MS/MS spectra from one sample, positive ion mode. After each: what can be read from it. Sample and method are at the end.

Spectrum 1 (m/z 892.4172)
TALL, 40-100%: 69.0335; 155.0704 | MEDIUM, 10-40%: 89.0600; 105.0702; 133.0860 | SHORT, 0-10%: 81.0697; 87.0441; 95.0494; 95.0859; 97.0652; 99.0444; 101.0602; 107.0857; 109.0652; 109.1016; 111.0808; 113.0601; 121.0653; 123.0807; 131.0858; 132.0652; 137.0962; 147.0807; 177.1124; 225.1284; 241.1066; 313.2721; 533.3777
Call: Fragments with one fitting formula: 155.0704 C8H11O3+, 133.0860 C6H13O3+, 105.0702 C8H9+, 97.0652 C6H9O+, 89.0600 C4H9O2+, 69.0335 C4H5O+. Eluted at 590 s.

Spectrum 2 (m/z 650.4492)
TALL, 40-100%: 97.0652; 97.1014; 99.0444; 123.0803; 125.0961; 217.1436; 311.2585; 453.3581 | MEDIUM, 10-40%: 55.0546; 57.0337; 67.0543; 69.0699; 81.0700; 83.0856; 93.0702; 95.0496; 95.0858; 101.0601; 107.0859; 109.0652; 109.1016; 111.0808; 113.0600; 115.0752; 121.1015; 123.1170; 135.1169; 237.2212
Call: Tentative formulas, best first: C33H64NO11+ 0.71. Top candidate: [M+NH4]+ of C33H60O11. Assuming C33H64NO11+: fragments: 453.3581 C27H49O5+, 311.2585 C19H35O3+, 237.2212 C16H29O+, 217.1436 C11H21O4+, 135.1169 C10H15+, 123.1170 C9H15+, 115.0752 C6H11O2+, 113.0600 C6H9O2+, 111.0808 C7H11O+, 109.1016 C8H13+, 109.0652 C7H9O+, 107.0859 C8H11+, 101.0601 C5H9O2+, 99.0444 C5H7O2+, 97.1014 C7H13+, 97.0652 C6H9O+, 95.0858 C7H11+, 95.0496 C6H7O+, 93.0702 C7H9+, 83.0856 C6H11+, 81.0700 C6H9+, 69.0699 C5H9+, 67.0543 C5H7+, 57.0337 C3H5O+, 55.0546 C4H7+. Eluted at 597 s.

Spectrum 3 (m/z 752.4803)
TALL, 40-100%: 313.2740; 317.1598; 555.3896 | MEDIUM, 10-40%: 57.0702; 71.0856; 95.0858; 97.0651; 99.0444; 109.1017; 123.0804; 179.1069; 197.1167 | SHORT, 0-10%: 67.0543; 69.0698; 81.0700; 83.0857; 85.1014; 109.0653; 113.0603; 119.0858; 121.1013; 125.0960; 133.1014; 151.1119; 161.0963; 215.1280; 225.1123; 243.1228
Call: Tentative formulas, best first: C37H70NO14+ 0.58. Top candidate: [M+NH4]+ of C37H66O14. Assuming C37H70NO14+: fragments: 555.3896 C31H55O8+, 317.1598 C15H25O7+, 313.2740 C19H37O3+, 243.1228 C12H19O5+, 225.1123 C12H17O4+, 215.1280 C11H19O4+, 197.1167 C11H17O3+, 179.1069 C11H15O2+, 161.0963 C11H13O+, 151.1119 C10H15O+, 133.1014 C10H13+, 119.0858 C9H11+, 113.0603 C6H9O2+, 109.1017 C8H13+, 109.0653 C7H9O+, 99.0444 C5H7O2+, 97.0651 C6H9O+, 95.0858 C7H11+, 85.1014 C6H13+, 83.0857 C6H11+, 81.0700 C6H9+, 71.0856 C5H11+, 69.0698 C5H9+, 67.0543 C5H7+, 57.0702 C4H9+. Eluted at 605 s.

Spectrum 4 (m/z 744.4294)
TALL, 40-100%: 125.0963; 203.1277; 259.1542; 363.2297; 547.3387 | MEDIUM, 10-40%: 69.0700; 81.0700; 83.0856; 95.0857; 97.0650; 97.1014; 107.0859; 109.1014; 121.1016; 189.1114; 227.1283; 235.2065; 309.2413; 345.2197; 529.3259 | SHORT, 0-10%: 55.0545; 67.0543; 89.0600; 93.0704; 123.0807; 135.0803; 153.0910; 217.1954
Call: Fragments with one fitting formula: 135.0803 C9H11O+, 109.1014 C8H13+, 107.0859 C8H11+, 97.1014 C7H13+, 97.0650 C6H9O+, 95.0857 C7H11+, 93.0704 C7H9+, 89.0600 C4H9O2+, 83.0856 C6H11+, 81.0700 C6H9+, 69.0700 C5H9+, 67.0543 C5H7+, 55.0545 C4H7+. Eluted at 572 s.

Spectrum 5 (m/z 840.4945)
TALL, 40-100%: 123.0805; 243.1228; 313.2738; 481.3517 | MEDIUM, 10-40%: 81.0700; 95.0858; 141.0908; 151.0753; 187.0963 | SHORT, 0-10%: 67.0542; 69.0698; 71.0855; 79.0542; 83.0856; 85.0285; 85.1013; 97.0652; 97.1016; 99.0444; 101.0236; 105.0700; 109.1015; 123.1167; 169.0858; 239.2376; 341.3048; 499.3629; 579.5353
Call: Fragments with one fitting formula: 141.0908 C8H13O2+, 109.1015 C8H13+, 95.0858 C7H11+, 81.0700 C6H9+, 71.0855 C5H11+. Eluted at 581 s.

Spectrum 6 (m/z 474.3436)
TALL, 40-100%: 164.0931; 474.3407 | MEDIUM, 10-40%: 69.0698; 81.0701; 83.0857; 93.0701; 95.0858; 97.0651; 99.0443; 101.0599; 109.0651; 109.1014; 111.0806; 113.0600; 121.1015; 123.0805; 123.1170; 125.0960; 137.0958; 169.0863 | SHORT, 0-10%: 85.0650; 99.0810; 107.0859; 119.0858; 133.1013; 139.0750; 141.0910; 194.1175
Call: Tentative composition C25H48NO7+. Eluted at 584 s.
Annotated peaks: m/z 69.0698 C5H9+ | m/z 81.0701 C6H9+ | m/z 83.0857 C6H11+ | m/z 85.0650 C5H9O+ | m/z 93.0701 C7H9+ | m/z 95.0858 C7H11+ | m/z 97.0651 C6H9O+ | m/z 99.0443 C5H7O2+ | m/z 99.0810 C6H11O+ | m/z 101.0599 C5H9O2+ | m/z 107.0859 C8H11+ | m/z 109.0651 C7H9O+ | m/z 109.1014 C8H13+ | m/z 111.0806 C7H11O+ | m/z 113.0600 C6H9O2+ | m/z 119.0858 C9H11+ | m/z 123.1170 C9H15+ | m/z 133.1013 C10H13+ | m/z 139.0750 C8H11O2+ | m/z 141.0910 C8H13O2+ | m/z 169.0863 C9H13O3+ | m/z 194.1175 C11H16NO2+ | m/z 474.3407 C25H48NO7+ precursor

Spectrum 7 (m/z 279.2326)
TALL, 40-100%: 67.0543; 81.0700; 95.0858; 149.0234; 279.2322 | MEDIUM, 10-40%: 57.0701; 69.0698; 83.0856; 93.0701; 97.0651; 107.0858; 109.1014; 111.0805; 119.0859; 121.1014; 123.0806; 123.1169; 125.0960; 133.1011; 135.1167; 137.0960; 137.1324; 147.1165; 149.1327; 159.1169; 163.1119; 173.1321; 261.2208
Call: The ion is C18H31O2+. Eluted at 598 s.
Annotated peaks: m/z 57.0701 C4H9+ | m/z 67.0543 C5H7+ | m/z 69.0698 C5H9+ | m/z 81.0700 C6H9+ | m/z 83.0856 C6H11+ | m/z 93.0701 C7H9+ | m/z 95.0858 C7H11+ | m/z 97.0651 C6H9O+ | m/z 107.0858 C8H11+ | m/z 109.1014 C8H13+ | m/z 111.0805 C7H11O+ | m/z 119.0859 C9H11+ | m/z 123.1169 C9H15+ | m/z 133.1011 C10H13+ | m/z 135.1167 C10H15+ | m/z 137.1324 C10H17+ | m/z 147.1165 C11H15+ | m/z 149.1327 C11H17+ | m/z 163.1119 C11H15O+ | m/z 261.2208 C18H29O+ | m/z 279.2322 C18H31O2+ precursor

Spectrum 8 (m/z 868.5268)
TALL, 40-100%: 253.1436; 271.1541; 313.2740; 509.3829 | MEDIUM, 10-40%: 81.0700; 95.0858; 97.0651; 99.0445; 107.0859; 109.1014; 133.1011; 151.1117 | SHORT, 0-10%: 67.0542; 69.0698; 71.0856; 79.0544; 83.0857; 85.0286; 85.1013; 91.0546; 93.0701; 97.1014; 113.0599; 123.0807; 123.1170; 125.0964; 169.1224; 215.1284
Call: Fragments with one fitting formula: 169.1224 C10H17O2+, 151.1117 C10H15O+, 133.1011 C10H13+, 123.1170 C9H15+, 113.0599 C6H9O2+, 109.1014 C8H13+, 107.0859 C8H11+, 99.0445 C5H7O2+, 97.1014 C7H13+, 97.0651 C6H9O+, 95.0858 C7H11+, 93.0701 C7H9+, 91.0546 C7H7+, 85.1013 C6H13+, 85.0286 C4H5O2+, 83.0857 C6H11+, 81.0700 C6H9+, 79.0544 C6H7+, 71.0856 C5H11+, 69.0698 C5H9+, 67.0542 C5H7+. Eluted at 600 s.

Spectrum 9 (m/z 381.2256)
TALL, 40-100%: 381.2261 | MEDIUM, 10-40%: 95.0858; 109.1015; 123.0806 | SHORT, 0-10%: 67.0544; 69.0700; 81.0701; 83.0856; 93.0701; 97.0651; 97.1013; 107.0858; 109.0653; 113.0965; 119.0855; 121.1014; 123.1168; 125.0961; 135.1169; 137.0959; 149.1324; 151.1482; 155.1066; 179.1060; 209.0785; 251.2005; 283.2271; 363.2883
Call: Tentative composition C19H34NaO6+. Another ion of the same compound would help confirm this. Eluted at 587 s.
Annotated peaks: m/z 67.0544 C5H7+ | m/z 69.0700 C5H9+ | m/z 81.0701 C6H9+ | m/z 83.0856 C6H11+ | m/z 93.0701 C7H9+ | m/z 95.0858 C7H11+ | m/z 97.0651 C6H9O+ | m/z 97.1013 C7H13+ | m/z 107.0858 C8H11+ | m/z 109.0653 C7H9O+ | m/z 109.1015 C8H13+ | m/z 113.0965 C7H13O+ | m/z 119.0855 C9H11+ | m/z 123.1168 C9H15+ | m/z 135.1169 C10H15+ | m/z 149.1324 C11H17+ | m/z 151.1482 C11H19+ | m/z 155.1066 C9H15O2+ | m/z 179.1060 C11H15O2+ | m/z 209.0785 C9H14NaO4+ | m/z 251.2005 C16H27O2+ | m/z 283.2271 C17H31O3+ | m/z 381.2261 C19H34NaO6+ precursor

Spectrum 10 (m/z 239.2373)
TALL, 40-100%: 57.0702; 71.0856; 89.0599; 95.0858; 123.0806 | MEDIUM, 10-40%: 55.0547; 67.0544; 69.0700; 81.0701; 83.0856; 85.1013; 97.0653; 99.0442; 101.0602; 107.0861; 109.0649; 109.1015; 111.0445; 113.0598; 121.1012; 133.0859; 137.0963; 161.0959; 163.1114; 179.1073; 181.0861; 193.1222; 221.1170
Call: The ion is C16H31O+. Eluted at 595 s.
Annotated peaks: m/z 55.0547 C4H7+ | m/z 57.0702 C4H9+ | m/z 67.0544 C5H7+ | m/z 69.0700 C5H9+ | m/z 71.0856 C5H11+ | m/z 81.0701 C6H9+ | m/z 83.0856 C6H11+ | m/z 85.1013 C6H13+ | m/z 95.0858 C7H11+ | m/z 97.0653 C6H9O+ | m/z 107.0861 C8H11+ | m/z 109.1015 C8H13+

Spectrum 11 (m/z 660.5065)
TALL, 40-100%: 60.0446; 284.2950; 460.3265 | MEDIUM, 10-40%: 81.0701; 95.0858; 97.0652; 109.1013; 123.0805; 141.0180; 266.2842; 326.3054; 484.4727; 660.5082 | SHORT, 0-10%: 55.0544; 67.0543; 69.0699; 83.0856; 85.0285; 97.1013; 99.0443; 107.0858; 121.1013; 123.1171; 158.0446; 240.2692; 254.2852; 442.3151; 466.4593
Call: Ion C36H70NO9+, likely [M+H]+ of C36H69NO9; structure open. Eluted at 608 s.
Annotated peaks: m/z 55.0544 C4H7+ | m/z 60.0446 C2H6NO+ | m/z 67.0543 C5H7+ | m/z 69.0699 C5H9+ | m/z 81.0701 C6H9+ | m/z 83.0856 C6H11+ | m/z 85.0285 C4H5O2+ | m/z 95.0858 C7H11+ | m/z 97.0652 C6H9O+ | m/z 97.1013 C7H13+ | m/z 99.0443 C5H7O2+ | m/z 107.0858 C8H11+ | m/z 109.1013 C8H13+ | m/z 123.1171 C9H15+ | m/z 141.0180 C6H5O4+ | m/z 158.0446 C6H8NO4+ | m/z 240.2692 C16H34N+ | m/z 254.2852 C17H36N+ | m/z 266.2842 C18H36N+ | m/z 284.2950 C18H38NO+ | m/z 326.3054 C20H40NO2+ | m/z 442.3151 C24H44NO6+ | m/z 460.3265 C24H46NO7+ | m/z 484.4727 C30H62NO3+ | m/z 660.5082 C36H70NO9+ precursor

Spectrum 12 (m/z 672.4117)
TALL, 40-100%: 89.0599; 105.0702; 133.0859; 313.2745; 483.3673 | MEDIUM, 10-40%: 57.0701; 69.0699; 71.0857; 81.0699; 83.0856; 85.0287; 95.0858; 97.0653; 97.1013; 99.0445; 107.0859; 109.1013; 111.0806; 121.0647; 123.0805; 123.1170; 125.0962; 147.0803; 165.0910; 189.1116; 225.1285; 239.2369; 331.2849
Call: Tentative formulas, best first: C38H58NO9+ 0.65. Assuming C38H58NO9+: fragments: 483.3673 C28H51O6+, 331.2849 C19H39O4+, 313.2745 C19H37O3+, 239.2369 C16H31O+, 225.1285 C16H17O+, 189.1116 C9H17O4+, 165.0910 C10H13O2+, 147.0803 C10H11O+, 123.1170 C9H15+, 121.0647 C8H9O+, 111.0806 C7H11O+, 109.1013 C8H13+, 107.0859 C8H11+, 105.0702 C8H9+, 99.0445 C5H7O2+, 97.1013 C7H13+, 97.0653 C6H9O+, 95.0858 C7H11+, 85.0287 C4H5O2+, 83.0856 C6H11+, 81.0699 C6H9+, 71.0857 C5H11+, 69.0699 C5H9+, 57.0701 C4H9+. Eluted at 585 s.

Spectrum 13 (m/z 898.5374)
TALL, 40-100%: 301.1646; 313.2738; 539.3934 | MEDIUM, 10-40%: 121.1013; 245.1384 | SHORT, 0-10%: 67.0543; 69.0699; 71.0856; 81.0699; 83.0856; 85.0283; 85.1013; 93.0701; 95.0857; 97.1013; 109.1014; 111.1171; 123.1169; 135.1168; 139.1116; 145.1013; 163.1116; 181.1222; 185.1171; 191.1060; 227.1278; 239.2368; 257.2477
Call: Ion C43H80NO18+, likely [M+NH4]+ of C43H76O18; structure open. Eluted at 581 s.
Annotated peaks: m/z 71.0856 C5H11+ | m/z 81.0699 C6H9+ | m/z 85.1013 C6H13+ | m/z 95.0857 C7H11+ | m/z 135.1168 C10H15+ | m/z 139.1116 C9H15O+ | m/z 163.1116 C11H15O+ | m/z 181.1222 C11H17O2+ | m/z 227.1278 C12H19O4+ | m/z 245.1384 C12H21O5+ | m/z 301.1646 C15H25O6+ | m/z 313.2738 C19H37O3+ | m/z 539.3934 C31H55O7+

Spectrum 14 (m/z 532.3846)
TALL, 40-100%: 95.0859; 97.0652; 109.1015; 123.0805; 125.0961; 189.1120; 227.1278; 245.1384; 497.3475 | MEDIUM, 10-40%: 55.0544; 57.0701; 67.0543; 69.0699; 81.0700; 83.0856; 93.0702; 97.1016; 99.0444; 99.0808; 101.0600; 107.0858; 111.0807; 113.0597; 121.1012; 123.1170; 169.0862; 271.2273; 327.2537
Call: Tentative composition C28H54NO8+. Eluted at 589 s.
Annotated peaks: m/z 55.0544 C4H7+ | m/z 57.0701 C4H9+ | m/z 67.0543 C5H7+ | m/z 69.0699 C5H9+ | m/z 81.0700 C6H9+ | m/z 83.0856 C6H11+ | m/z 93.0702 C7H9+ | m/z 95.0859 C7H11+ | m/z 97.0652 C6H9O+ | m/z 97.1016 C7H13+ | m/z 99.0444 C5H7O2+ | m/z 99.0808 C6H11O+ | m/z 101.0600 C5H9O2+ | m/z 107.0858 C8H11+ | m/z 109.1015 C8H13+ | m/z 111.0807 C7H11O+ | m/z 113.0597 C6H9O2+ | m/z 123.1170 C9H15+ | m/z 169.0862 C9H13O3+ | m/z 189.1120 C9H17O4+ | m/z 227.1278 C12H19O4+ | m/z 245.1384 C12H21O5+ | m/z 271.2273 C16H31O3+ | m/z 327.2537 C19H35O4+ | m/z 497.3475 C28H49O7+

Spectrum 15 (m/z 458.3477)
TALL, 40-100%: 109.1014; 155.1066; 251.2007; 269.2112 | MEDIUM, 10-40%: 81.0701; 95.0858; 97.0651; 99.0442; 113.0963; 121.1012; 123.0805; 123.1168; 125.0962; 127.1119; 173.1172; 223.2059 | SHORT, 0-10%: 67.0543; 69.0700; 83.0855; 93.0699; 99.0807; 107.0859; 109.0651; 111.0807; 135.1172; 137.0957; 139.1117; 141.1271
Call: Tentative composition C25H48NO6+. Eluted at 582 s.
Annotated peaks: m/z 67.0543 C5H7+ | m/z 69.0700 C5H9+ | m/z 81.0701 C6H9+ | m/z 83.0855 C6H11+ | m/z 93.0699 C7H9+ | m/z 95.0858 C7H11+ | m/z 97.0651 C6H9O+ | m/z 99.0442 C5H7O2+ | m/z 99.0807 C6H11O+ | m/z 107.0859 C8H11+ | m/z 109.0651 C7H9O+ | m/z 109.1014 C8H13+ | m/z 111.0807 C7H11O+ | m/z 113.0963 C7H13O+ | m/z 123.1168 C9H15+ | m/z 127.1119 C8H15O+ | m/z 135.1172 C10H15+ | m/z 139.1117 C9H15O+ | m/z 141.1271 C9H17O+ | m/z 155.1066 C9H15O2+ | m/z 173.1172 C9H17O3+ | m/z 223.2059 C15H27O+ | m/z 251.2007 C16H27O2+ | m/z 269.2112 C16H29O3+

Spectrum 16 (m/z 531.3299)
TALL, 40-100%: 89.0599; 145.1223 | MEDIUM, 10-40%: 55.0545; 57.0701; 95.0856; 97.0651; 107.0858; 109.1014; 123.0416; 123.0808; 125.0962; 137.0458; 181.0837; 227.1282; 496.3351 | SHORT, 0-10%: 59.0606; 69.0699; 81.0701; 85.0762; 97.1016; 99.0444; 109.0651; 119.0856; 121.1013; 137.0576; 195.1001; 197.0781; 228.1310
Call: Tentative formulas, best first: C27H43N6O5+ 0.30. Fragments with one fitting formula: 145.1223 C8H17O2+, 137.0458 C5H5N4O+, 119.0856 C9H11+, 109.1014 C8H13+, 109.0651 C7H9O+, 107.0858 C8H11+, 99.0444 C5H7O2+, 97.1016 C7H13+, 97.0651 C6H9O+, 95.0856 C7H11+, 89.0599 C4H9O2+, 85.0762 C4H9N2+, 81.0701 C6H9+, 69.0699 C5H9+, 59.0606 C2H7N2+, 57.0701 C4H9+, 55.0545 C4H7+. Eluted at 579 s.

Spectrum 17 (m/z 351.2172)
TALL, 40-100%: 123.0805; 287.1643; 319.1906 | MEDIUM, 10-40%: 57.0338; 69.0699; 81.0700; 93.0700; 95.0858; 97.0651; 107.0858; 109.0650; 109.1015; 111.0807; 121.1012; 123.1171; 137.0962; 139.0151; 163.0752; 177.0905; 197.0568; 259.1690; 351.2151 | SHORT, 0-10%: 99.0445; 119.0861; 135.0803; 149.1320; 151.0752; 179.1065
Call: Ion C20H31O5+, likely [M+H]+ of C20H30O5; structure open. Eluted at 589 s.
Annotated peaks: m/z 57.0338 C3H5O+ | m/z 69.0699 C5H9+ | m/z 81.0700 C6H9+ | m/z 93.0700 C7H9+ | m/z 95.0858 C7H11+ | m/z 97.0651 C6H9O+ | m/z 99.0445 C5H7O2+ | m/z 107.0858 C8H11+ | m/z 109.0650 C7H9O+ | m/z 109.1015 C8H13+ | m/z 111.0807 C7H11O+ | m/z 119.0861 C9H11+ | m/z 123.1171 C9H15+ | m/z 135.0803 C9H11O+ | m/z 149.1320 C11H17+ | m/z 151.0752 C9H11O2+ | m/z 163.0752 C10H11O2+ | m/z 177.0905 C11H13O2+ | m/z 179.1065 C11H15O2+ | m/z 259.1690 C17H23O2+ | m/z 287.1643 C18H23O3+ | m/z 319.1906 C19H27O4+ | m/z 351.2151 C20H31O5+ precursor

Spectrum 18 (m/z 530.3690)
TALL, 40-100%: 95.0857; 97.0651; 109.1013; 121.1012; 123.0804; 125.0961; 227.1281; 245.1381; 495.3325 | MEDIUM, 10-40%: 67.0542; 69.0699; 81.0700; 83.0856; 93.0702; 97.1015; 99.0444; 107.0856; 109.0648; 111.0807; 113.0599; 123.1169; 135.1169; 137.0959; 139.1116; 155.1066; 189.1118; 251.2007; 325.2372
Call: Tentative composition C28H52NO8+. Another ion of the same compound would help confirm this. Eluted at 580 s.
Annotated peaks: m/z 67.0542 C5H7+ | m/z 69.0699 C5H9+ | m/z 81.0700 C6H9+ | m/z 83.0856 C6H11+ | m/z 93.0702 C7H9+ | m/z 95.0857 C7H11+ | m/z 97.0651 C6H9O+ | m/z 97.1015 C7H13+ | m/z 99.0444 C5H7O2+ | m/z 107.0856 C8H11+ | m/z 109.0648 C7H9O+ | m/z 109.1013 C8H13+ | m/z 111.0807 C7H11O+ | m/z 113.0599 C6H9O2+ | m/z 123.1169 C9H15+ | m/z 135.1169 C10H15+ | m/z 139.1116 C9H15O+ | m/z 155.1066 C9H15O2+ | m/z 189.1118 C9H17O4+ | m/z 227.1281 C12H19O4+ | m/z 245.1381 C12H21O5+ | m/z 251.2007 C16H27O2+ | m/z 325.2372 C19H33O4+ | m/z 495.3325 C28H47O7+

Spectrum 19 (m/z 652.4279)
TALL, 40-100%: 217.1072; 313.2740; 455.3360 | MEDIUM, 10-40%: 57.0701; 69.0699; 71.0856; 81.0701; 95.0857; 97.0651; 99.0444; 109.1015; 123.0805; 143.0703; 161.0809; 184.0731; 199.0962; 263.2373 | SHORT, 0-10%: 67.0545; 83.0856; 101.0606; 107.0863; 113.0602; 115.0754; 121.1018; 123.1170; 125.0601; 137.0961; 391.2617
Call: Tentative formulas, best first: C32H62NO12+ 0.74. Top candidate: [M+NH4]+ of C32H58O12. Assuming C32H62NO12+: fragments: 455.3360 C26H47O6+, 313.2740 C19H37O3+, 263.2373 C18H31O+, 217.1072 C10H17O5+, 199.0962 C10H15O4+, 161.0809 C7H13O4+, 143.0703 C7H11O3+, 125.0601 C7H9O2+, 123.1170 C9H15+, 115.0754 C6H11O2+, 113.0602 C6H9O2+, 109.1015 C8H13+, 107.0863 C8H11+, 101.0606 C5H9O2+, 99.0444 C5H7O2+, 97.0651 C6H9O+, 95.0857 C7H11+, 83.0856 C6H11+, 81.0701 C6H9+, 71.0856 C5H11+, 69.0699 C5H9+, 67.0545 C5H7+, 57.0701 C4H9+. Eluted at 604 s.

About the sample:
Listed for the study as a whole: environmental samples, Synechococcus
Mass spectrometer: Q Exactive
Sample metadata: method: positive mode, Q Exactive, MS2 DDA; material: Synechococcus algae extract only
Dataset: DOM LCMS Interlab Ring Trial - Lab 2
